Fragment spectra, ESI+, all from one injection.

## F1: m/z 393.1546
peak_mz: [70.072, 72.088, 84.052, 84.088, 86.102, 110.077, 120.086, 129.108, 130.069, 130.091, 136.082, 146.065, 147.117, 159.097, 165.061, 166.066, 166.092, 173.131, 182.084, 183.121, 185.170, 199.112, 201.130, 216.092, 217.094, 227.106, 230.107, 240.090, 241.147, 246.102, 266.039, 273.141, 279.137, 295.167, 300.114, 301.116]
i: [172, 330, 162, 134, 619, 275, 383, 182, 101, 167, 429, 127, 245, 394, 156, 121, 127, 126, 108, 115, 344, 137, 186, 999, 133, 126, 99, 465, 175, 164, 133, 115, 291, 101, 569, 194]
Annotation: Best ion formula, uncertain: C16H21N6O6+. A better scan would help confirm this. Eluted at 189 s.

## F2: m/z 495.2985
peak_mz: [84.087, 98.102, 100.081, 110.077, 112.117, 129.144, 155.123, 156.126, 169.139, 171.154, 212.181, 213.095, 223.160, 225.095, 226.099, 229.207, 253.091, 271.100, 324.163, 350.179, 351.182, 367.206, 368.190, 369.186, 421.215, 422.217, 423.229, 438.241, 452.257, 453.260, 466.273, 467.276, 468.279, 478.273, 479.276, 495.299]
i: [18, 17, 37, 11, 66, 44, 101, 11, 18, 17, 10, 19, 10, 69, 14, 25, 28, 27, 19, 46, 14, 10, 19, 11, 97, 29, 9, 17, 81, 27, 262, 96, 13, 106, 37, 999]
assignment: [null, null, null, null, null, null, null, null, null, null, null, null, null, null, null, null, null, null, "C20H22NO3+ (C8H17N3O lost)", "C22H24NO3+ (C6H15N3O lost)", null, null, "C22H26NO4+ (C6H13N3 lost)", null, "C25H29N2O4+ (C3H10N2 lost)", null, null, "C25H32N3O4+ (C3H7N lost)", "C26H34N3O4+ (C2H5N lost)", null, "C27H36N3O4+ (CH3N lost)", null, null, "C28H36N3O4+ (NH3 lost)", null, "C28H39N4O4+ precursor"]
Annotation: C28H39N4O4+; most likely C28H38N4O4 as [M+H]+. No structure assigned. Likely class: Macrolactams. Eluted at 190 s.
Ranked candidates for C28H38N4O4 [M+H]+: 0.17 O=C1CC2NCCCNCCCCN(CCCN1)C(=O)CCc1ccc(O)c(c1)Oc1ccc2cc1 (in silico); 0.83 none of these

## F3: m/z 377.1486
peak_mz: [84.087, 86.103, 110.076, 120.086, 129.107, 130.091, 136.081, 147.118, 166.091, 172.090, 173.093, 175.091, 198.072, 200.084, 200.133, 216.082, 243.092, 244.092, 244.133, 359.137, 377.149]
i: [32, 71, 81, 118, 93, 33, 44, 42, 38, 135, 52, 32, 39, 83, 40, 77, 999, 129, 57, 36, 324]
assignment: [null, null, null, null, null, null, null, "C11H15+", null, null, null, null, null, "C11H10N3O+ (C6H11NO5 lost)", null, "C16H10N+ (CH11N3O6 lost)", null, null, null, null, "C17H21N4O6+ precursor"]
Annotation: Likely Riboflavin, Cc1cc2nc3c(=O)[nH]c(=O)nc-3n(CC(O)C(O)C(O)CO)c2cc1C (C17H20N4O6, [M+H]+). Likely class: Pteridines and derivatives. Eluted at 191 s.
Ranked candidates for C17H20N4O6 [M+H]+: 0.89 Riboflavin, Cc1cc2nc3c(=O)[nH]c(=O)nc-3n(CC(O)C(O)C(O)CO)c2cc1C; 0.11 none of these

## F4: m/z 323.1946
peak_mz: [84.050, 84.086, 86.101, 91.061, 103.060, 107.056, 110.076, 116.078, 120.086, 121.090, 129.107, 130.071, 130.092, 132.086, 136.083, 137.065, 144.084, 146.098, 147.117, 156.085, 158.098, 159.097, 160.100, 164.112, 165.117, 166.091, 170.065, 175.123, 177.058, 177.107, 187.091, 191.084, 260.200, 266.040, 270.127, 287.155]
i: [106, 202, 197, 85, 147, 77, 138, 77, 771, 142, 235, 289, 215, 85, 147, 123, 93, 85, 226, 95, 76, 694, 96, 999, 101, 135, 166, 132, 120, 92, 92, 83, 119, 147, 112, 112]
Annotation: Best ion formula, uncertain: C15H28N2NaO4+. The call may need more than this one scan. Much of the strong signal is not assigned to this ion. Eluted at 191 s.

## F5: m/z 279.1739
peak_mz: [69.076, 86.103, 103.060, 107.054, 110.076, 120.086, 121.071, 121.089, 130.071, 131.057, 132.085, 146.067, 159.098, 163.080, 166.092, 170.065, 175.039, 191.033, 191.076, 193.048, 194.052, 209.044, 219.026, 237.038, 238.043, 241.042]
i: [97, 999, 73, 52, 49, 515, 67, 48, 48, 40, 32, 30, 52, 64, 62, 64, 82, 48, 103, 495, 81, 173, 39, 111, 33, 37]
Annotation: Best ion formula, uncertain: C15H23N2O3+. A better scan would help confirm this. Much of the strong signal is not assigned to this ion. Eluted at 193 s.

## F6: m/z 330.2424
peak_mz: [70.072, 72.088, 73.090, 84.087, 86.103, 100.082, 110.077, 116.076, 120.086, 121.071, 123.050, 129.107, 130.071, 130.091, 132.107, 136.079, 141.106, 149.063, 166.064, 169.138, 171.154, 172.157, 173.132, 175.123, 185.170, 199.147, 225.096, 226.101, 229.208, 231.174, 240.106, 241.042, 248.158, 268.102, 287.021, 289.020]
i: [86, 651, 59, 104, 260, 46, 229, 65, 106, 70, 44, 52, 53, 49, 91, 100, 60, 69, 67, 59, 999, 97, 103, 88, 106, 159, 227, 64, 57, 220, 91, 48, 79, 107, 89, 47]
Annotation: Best ion formula, uncertain: C16H32N3O4+. Much of the strong signal is not assigned to this ion. Eluted at 194 s.

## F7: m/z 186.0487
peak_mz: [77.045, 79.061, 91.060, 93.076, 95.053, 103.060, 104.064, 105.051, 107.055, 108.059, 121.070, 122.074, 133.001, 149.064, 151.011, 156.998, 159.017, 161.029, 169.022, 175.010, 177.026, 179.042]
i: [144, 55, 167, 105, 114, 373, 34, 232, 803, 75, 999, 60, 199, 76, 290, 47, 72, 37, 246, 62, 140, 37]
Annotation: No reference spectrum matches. No formula scored well. Neutral losses: NH3 to 169.022, H2O + NH3 to 151.011. Eluted at 195 s.

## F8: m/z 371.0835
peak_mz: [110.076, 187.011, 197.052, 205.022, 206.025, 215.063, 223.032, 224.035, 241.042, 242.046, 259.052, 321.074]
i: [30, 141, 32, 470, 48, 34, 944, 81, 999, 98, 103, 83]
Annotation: Reads as metal adduct ion. A better scan would help confirm this. Eluted at 196 s.

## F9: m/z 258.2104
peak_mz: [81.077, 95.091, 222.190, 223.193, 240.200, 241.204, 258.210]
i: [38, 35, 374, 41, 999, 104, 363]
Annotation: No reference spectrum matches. No formula scored well. Neutral losses: H2O to 240.200, 2 H2O to 222.190. Eluted at 197 s.

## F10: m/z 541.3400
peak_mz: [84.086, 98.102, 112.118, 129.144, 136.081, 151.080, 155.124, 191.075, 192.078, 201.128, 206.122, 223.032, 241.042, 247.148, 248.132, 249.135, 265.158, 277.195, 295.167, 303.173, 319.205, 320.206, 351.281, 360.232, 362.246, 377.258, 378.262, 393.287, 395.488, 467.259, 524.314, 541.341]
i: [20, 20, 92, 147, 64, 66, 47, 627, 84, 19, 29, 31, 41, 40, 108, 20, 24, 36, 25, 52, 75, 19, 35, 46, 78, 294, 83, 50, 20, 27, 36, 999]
assignment: [null, null, null, null, null, null, null, null, null, null, null, null, null, "C19H19+", null, null, null, null, "C15H23N2O4+", "C17H23N2O3+", null, null, "C24H35N2+ (C6H10N2O5 lost)", null, "C20H32N3O3+ (C10H13NO2 lost)", null, null, "C21H37N4O3+ (C9H8O2 lost)", null, "C27H35N2O5+ (C3H10N2 lost)", "C30H42N3O5+ (NH3 lost)", "C30H45N4O5+ precursor"]
Annotation: C30H45N4O5+; most likely C30H44N4O5 as [M+H]+. No structure assigned. Eluted at 197 s.

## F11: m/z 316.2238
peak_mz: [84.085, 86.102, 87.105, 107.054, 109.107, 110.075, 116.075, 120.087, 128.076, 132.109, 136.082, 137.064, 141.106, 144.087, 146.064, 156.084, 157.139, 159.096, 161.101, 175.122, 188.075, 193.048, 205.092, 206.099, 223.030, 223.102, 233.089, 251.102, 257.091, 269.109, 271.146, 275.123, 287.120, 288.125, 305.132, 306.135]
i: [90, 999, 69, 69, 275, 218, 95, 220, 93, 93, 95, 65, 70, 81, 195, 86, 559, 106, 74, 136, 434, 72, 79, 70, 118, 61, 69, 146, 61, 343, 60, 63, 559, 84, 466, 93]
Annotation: Best ion formula, uncertain: C15H30N3O4+. A better scan would help confirm this. Much of the strong signal is not assigned to this ion. Eluted at 199 s.

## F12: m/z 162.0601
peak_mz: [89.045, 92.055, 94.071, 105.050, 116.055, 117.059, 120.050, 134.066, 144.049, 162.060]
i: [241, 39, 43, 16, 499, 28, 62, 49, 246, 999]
assignment: [null, null, null, null, "C5H10NS+ (CH2O2 lost)", null, "C4H10NOS+ (C2H2O lost)", null, "C6H10NOS+ (H2O lost)", "C6H12NO2S+ precursor"]
Annotation: C6H12NO2S+; most likely C6H11NO2S as [M+H]+. No structure assigned. A better scan would help confirm this. Eluted at 200 s.

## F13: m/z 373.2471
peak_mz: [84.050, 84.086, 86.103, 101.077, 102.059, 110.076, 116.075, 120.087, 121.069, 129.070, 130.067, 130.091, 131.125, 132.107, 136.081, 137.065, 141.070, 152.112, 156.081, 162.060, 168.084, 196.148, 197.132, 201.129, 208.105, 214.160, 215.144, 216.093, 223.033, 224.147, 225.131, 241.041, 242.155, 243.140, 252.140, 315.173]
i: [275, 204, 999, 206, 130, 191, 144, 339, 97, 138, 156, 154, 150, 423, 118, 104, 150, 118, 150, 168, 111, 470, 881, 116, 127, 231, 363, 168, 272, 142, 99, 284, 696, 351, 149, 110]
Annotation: Best ion formula, uncertain: C17H33N4O5+. Eluted at 201 s.

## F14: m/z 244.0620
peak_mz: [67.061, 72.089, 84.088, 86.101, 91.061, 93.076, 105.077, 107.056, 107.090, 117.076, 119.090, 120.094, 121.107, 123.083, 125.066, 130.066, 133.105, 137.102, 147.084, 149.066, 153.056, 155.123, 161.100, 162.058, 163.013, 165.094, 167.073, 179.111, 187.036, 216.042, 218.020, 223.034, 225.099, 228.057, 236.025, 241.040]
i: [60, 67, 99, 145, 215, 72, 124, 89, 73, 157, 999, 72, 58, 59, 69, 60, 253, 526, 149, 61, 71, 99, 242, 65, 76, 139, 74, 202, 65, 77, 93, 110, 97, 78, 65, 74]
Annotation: Best ion formula, uncertain: C8H15NNaO4S+. Another ion of the same compound would help confirm this. Eluted at 202 s.

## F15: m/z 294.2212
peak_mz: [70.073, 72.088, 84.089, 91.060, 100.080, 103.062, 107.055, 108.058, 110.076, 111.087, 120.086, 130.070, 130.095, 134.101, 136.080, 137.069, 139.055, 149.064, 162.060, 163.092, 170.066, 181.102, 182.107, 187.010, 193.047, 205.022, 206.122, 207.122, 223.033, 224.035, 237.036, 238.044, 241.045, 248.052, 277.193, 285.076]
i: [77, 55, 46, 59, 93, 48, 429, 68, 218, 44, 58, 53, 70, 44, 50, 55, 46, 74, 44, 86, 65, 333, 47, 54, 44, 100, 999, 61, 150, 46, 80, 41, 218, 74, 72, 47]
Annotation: Best ion formula, uncertain: C16H28N3O2+. Much of the strong signal is not assigned to this ion. Eluted at 204 s.

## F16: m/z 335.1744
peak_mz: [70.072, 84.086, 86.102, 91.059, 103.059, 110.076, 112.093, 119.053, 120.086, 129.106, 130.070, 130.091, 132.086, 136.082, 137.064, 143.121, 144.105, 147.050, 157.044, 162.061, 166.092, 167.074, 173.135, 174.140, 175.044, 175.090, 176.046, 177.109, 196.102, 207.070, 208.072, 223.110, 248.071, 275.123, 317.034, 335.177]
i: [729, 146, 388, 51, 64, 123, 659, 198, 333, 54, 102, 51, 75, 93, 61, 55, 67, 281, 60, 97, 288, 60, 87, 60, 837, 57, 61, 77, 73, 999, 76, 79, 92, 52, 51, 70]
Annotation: Best ion formula, uncertain: C16H23N4O4+. A better scan would help confirm this. Much of the strong signal is not assigned to this ion. Eluted at 205 s.

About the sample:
Organism or sample type: Mus musculus
Acquired on: impact
Preparation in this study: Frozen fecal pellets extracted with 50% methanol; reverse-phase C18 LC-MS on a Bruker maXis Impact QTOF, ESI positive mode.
Extract: 50% methanol
Time: day 17 post-infection
Treatment: uninfected control
Health: healthy
Material: feces
Infection phase: post
Latitude and longitude as deposited: 32.84 N, 117.26 W
Method: LC-MS C18 positive ESI, maXis Impact
